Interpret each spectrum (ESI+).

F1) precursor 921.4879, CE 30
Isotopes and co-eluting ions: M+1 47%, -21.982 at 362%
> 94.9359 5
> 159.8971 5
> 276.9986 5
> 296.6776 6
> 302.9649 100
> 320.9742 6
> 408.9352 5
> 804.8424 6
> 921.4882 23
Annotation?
Tentative composition C45H80KNaO13P+. Another ion of the same compound would help confirm this. tR 31.3 min.

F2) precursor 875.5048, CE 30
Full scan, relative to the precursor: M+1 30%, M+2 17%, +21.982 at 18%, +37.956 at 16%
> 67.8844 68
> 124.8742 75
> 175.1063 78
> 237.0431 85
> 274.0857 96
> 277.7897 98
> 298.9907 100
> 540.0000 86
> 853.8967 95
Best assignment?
Tentative composition C43H81KO13P+. Another ion of the same compound would help confirm this. Some main peaks are unassigned, so the spectrum may be mixed. tR 32.6 min.

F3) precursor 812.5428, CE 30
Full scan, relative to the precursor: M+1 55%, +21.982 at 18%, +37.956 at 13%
> 57.0709 9 C4H9+
> 67.0549 8 C5H7+
> 69.0707 8 C5H9+
> 71.0862 19 C5H11+
> 81.0705 14 C6H9+
> 83.0863 9 C6H11+
> 85.1019 7 C6H13+
> 86.0972 18 C5H12N+
> 91.0547 8 C7H7+
> 95.0862 25 C7H11+
> 97.1018 11 C7H13+
> 109.1020 12 C8H13+
> 119.0864 11 C9H11+
> 166.1618 6
> 184.0737 100 C5H15NO4P+
> 185.0773 16
> 207.9988 25
> 261.1648 6 C20H21+
> 341.3036 43
> 342.3073 9
> 500.2858 9
> 627.5335 14
Best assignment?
Probably PS 38:4, C44H78NO10P, as [M+H]+. Confidence 0.89. tR 33.6 min.

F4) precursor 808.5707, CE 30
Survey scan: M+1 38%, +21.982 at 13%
> 59.0736 3
> 68.0092 2
> 86.0971 7 C5H12N+
> 125.0004 4
> 135.0382 3
> 184.0737 100 C5H15NO4P+
> 222.0906 6
> 330.2736 3
> 350.7843 3
> 354.1310 4
Annotation?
Tentatively CCCCCCCCCCCCCCCC(=O)OCC(COP(=O)([O-])OCC[N+](C)(C)C)OC(=O)CCCCCCCC1OOC(CCCCCCCC)O1 or a related isomer (C42H82NO11P, [M+H]+). Confidence 0.52. tR 30.7 min.

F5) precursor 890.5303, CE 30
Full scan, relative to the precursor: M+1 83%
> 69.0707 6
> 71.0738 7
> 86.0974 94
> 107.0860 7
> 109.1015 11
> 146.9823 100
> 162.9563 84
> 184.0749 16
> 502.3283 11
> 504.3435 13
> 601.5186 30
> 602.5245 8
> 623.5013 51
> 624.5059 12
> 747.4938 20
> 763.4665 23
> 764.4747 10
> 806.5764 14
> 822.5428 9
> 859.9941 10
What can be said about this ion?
No confident formula. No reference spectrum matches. tR 33.5 min.

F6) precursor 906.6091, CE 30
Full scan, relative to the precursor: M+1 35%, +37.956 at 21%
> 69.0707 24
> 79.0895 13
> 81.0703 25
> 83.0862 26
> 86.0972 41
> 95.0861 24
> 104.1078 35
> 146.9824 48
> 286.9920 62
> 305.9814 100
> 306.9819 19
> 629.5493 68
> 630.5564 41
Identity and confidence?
No confident formula. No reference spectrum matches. tR 33.3 min.

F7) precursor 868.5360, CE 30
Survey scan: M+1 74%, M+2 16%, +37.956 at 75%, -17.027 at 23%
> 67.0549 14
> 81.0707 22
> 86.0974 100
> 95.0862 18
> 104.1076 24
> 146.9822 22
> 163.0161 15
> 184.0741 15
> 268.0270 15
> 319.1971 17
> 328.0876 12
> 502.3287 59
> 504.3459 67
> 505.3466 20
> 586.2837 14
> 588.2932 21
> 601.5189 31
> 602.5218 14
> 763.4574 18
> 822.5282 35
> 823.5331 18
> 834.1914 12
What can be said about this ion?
No confident formula. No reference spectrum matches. tR 33.5 min.

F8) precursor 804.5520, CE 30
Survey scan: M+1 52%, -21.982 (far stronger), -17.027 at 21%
> 67.0553 5 C5H7+
> 71.0298 4
> 81.0707 8 C6H9+
> 86.0973 31 C5H12N+
> 125.9339 4
> 146.9821 100 C2H5NaO4P+
> 222.0844 5
> 366.7413 4
> 599.5002 14
> 621.4826 35
> 622.4848 11
Best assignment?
Tentatively the lipid PC 36:4 (C44H80NO8P, [M+Na]+). Confidence 0.57. tR 31.8 min.

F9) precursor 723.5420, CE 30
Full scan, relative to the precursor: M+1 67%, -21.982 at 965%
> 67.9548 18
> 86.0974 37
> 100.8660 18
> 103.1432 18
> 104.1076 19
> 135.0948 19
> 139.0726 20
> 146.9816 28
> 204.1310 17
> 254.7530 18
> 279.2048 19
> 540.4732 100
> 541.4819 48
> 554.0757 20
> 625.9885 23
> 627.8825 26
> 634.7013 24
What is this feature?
Composition C39H77N2NaO6P+; not identified further. Another ion of the same compound would help confirm this. tR 31.0 min.

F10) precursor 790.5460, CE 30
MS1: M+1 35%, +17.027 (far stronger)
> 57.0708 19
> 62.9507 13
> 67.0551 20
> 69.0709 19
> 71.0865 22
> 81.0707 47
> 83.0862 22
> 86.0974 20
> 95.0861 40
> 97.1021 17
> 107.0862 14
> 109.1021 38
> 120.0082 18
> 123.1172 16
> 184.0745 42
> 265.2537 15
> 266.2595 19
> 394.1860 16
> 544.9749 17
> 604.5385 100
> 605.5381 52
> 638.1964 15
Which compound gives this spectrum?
No confident formula. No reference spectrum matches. tR 33.6 min.

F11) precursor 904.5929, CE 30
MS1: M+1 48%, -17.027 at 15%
> 69.0707 31 C5H9+
> 81.0707 48 C6H9+
> 83.0861 24 C6H11+
> 95.0859 30 C7H11+
> 107.0862 39 C8H11+
> 121.1013 39 C9H13+
> 124.9193 28
> 393.2939 30
> 627.5356 100 C41H71O4+
What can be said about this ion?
Composition C47H87NO13P+; not identified further. This scan alone may not settle the call. Confidence 0.96. tR 32.0 min.

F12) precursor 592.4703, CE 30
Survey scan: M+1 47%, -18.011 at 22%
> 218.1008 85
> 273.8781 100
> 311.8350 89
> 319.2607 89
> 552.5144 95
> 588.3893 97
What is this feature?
Composition C34H67KNO4+; not identified further. Another ion of the same compound would help confirm this. Some main peaks are unassigned, so the spectrum may be mixed. tR 33.8 min.

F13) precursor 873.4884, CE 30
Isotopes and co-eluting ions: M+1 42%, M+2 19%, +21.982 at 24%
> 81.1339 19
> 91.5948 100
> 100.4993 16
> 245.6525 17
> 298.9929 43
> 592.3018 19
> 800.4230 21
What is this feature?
Tentative composition C43H79KO13P+. Another ion of the same compound would help confirm this. Some main peaks are unassigned, so the spectrum may be mixed. tR 30.9 min.

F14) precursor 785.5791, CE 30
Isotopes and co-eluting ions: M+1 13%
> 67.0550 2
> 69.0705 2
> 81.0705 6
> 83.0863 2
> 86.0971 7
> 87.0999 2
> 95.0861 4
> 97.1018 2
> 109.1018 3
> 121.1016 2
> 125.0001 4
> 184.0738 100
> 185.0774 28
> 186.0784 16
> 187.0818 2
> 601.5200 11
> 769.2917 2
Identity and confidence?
No confident formula. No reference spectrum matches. tR 31.8 min.

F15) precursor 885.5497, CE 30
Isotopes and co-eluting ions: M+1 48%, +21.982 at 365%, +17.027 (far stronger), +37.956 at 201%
> 67.0549 16 C5H7+
> 69.0704 10 C5H9+
> 81.0708 12 C6H9+
> 95.0863 28 C7H11+
> 97.1017 11 C7H13+
> 107.0861 14 C8H11+
> 109.1017 18 C8H13+
> 119.0861 13 C9H11+
> 121.1015 17 C9H13+
> 123.1170 10 C9H15+
> 283.0193 100
> 284.0233 15
> 339.2907 32 C21H39O3+
> 491.1054 12
> 503.9633 11
> 625.5138 12
What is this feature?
Composition C47H82O13P+; not identified further. Class: Glycerophospholipids. Another ion of the same compound would help confirm this. Confidence 0.95. tR 31.2 min.

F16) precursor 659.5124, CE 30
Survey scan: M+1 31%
> 95.0863 8 C7H11+
> 106.0657 12 C7H8N+
> 119.0857 6 C9H11+
> 189.1629 6
> 206.1909 100 C14H24N+
> 207.1937 10
> 234.2226 19 C16H28N+
> 516.4785 17 C34H62NO2+
> 517.4836 8
Which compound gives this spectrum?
Ion C36H72N2O6P+, likely [M+H]+ of C36H71N2O6P; structure open. Confidence 0.78. tR 30.7 min.

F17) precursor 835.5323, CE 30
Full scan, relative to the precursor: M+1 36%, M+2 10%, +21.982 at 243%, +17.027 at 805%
> 67.0550 62 C5H7+
> 71.0861 51 C5H11+
> 81.0705 73 C6H9+
> 83.0863 43 C6H11+
> 95.0864 59 C7H11+
> 141.8158 27
> 406.2227 26
> 575.5018 100
Which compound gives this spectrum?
Composition C43H80O13P+; not identified further. Class: Glycerophospholipids. Confidence 0.96. tR 30.9 min.

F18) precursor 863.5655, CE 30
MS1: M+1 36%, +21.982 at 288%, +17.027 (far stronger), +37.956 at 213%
> 67.0549 37 C5H7+
> 69.0708 24 C5H9+
> 71.0863 41 C5H11+
> 81.0707 60 C6H9+
> 83.0863 40 C6H11+
> 85.1017 29 C6H13+
> 95.0863 66 C7H11+
> 97.1020 26 C7H13+
> 98.1215 9
> 105.0699 10 C8H9+
> 109.1015 43 C8H13+
> 123.1173 27 C9H15+
> 137.1325 11 C10H17+
> 149.1326 12 C11H17+
> 188.9734 9
> 341.3067 11 C21H41O3+
> 437.0094 10
> 443.0220 10
> 450.5257 10
> 467.3381 8 C27H47O6+
> 603.5384 100
> 604.5392 44
Best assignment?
Composition C45H84O13P+; not identified further. Confidence 0.95. tR 33.3 min.

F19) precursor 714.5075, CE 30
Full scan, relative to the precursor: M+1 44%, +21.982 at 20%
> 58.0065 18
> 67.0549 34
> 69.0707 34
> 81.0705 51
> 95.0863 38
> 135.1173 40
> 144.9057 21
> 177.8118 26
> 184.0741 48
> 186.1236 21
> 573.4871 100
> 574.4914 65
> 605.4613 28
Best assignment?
Composition C39H73NO8P+; not identified further. tR 31.7 min.

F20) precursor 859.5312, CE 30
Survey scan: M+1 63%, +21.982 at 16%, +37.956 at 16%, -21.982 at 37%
> 77.0047 4
> 95.0865 4
> 177.0661 4 C5H15NaO3P+
> 265.0110 4
> 283.0192 100 C6H13NaO9P+
> 283.0671 5
> 577.5250 9
> 674.5763 5
What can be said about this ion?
Ion C43H81NaO13P+, likely [M+Na]+ of C43H81O13P; structure open. Confidence 0.89. tR 32.5 min.

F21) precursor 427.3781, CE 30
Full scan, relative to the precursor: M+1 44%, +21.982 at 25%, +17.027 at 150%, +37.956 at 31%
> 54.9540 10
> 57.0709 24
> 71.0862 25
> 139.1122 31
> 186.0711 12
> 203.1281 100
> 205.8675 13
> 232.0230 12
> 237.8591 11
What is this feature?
Formula candidates: C26H51O4+ 0.56. The first would be C26H50O4 as [M+H]+. Under C26H51O4+: fragments: 203.1281 C10H19O4+, 139.1122 C9H15O+, 71.0862 C5H11+, 57.0709 C4H9+. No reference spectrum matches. tR 31.8 min.

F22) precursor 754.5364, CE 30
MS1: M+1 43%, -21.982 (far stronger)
> 57.0708 7 C4H9+
> 81.0706 5 C6H9+
> 86.0971 30 C5H12N+
> 95.0863 7 C7H11+
> 146.9822 100 C2H5NaO4P+
> 147.9856 5
> 162.9551 5
> 163.0741 5 C8H12NaO2+
> 345.0104 5
> 549.4933 23 C38H63NO+•
> 550.4904 7
> 571.4692 25
> 572.4761 9
What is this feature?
Tentative composition C40H78NNaO8P+. Confidence 0.61. tR 32.4 min.

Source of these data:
Study organism: Reticulitermes speratus
MS platform: Q Exactive
Sample: isolate: WMC_MT548; organism: Reticulitermes speratus; tissue: Worker midgut content
Repository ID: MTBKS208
